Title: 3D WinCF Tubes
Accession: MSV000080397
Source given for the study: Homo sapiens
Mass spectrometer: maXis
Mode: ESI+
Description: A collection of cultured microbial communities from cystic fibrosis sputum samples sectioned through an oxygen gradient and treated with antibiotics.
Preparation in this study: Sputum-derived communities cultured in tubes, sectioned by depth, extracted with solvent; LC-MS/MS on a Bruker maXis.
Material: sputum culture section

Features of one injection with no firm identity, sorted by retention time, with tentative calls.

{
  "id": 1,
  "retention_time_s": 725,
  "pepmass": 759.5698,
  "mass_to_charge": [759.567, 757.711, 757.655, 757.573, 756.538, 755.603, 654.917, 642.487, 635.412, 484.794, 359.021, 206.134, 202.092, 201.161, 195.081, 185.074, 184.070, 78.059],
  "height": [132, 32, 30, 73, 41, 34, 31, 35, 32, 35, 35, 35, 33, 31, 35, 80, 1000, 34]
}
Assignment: Ion formula C42H81NO8P+; adduct and structure open. The selected precursor is its M+1 isotope peak.

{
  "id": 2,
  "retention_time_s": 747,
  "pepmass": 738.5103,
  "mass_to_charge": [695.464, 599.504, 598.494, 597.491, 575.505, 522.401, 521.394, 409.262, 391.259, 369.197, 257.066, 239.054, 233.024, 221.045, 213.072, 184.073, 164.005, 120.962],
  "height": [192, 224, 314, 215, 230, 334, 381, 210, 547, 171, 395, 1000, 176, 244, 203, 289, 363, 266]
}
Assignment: Best ion formula, uncertain: C39H74NNaO8P+. A better scan would help confirm this.
Assigned peaks: 213.072 C8H14NaO5+; 221.045 C11H9O5+; 521.394 C28H58O6P+; 575.505 C37H67O4+; 695.464 C37H69NaO8P+ (C2H5N lost)

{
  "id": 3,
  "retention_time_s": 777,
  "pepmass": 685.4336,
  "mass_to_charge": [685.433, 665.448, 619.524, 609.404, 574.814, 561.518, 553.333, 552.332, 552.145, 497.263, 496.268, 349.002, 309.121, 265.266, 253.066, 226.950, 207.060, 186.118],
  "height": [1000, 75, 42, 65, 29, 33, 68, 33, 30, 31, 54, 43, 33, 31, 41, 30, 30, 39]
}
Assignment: Ion formula C42H63NaO4P+; adduct and structure open. Another ion of the same compound would help confirm this.

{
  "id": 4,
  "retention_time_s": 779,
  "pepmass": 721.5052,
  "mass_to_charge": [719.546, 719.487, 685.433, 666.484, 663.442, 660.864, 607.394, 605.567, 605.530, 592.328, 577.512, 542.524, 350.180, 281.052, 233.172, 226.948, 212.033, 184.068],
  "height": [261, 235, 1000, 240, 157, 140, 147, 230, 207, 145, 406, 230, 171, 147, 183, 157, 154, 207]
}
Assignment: Best ion formula, uncertain: C44H70N2O4P+. Another ion of the same compound would help confirm this.

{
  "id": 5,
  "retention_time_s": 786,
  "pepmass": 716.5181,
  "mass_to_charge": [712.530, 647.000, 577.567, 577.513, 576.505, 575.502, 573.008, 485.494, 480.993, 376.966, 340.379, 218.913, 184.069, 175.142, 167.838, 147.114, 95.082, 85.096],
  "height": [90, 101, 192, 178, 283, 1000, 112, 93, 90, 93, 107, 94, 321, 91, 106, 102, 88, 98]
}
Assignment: Ion formula C39H75NO8P+; adduct and structure open.

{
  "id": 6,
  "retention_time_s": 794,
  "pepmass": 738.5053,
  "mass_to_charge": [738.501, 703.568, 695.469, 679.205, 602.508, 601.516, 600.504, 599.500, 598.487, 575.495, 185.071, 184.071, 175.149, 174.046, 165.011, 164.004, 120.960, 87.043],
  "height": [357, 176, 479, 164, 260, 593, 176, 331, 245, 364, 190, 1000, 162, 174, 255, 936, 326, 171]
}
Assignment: Best ion formula, uncertain: C39H74NNaO8P+. A better scan would help confirm this.
Assigned peaks: 87.043 C4H7O2+; 598.487 C33H70NNaO4P+; 599.500 C37H68NaO4+; 601.516 C37H70NaO4+; 738.501 precursor
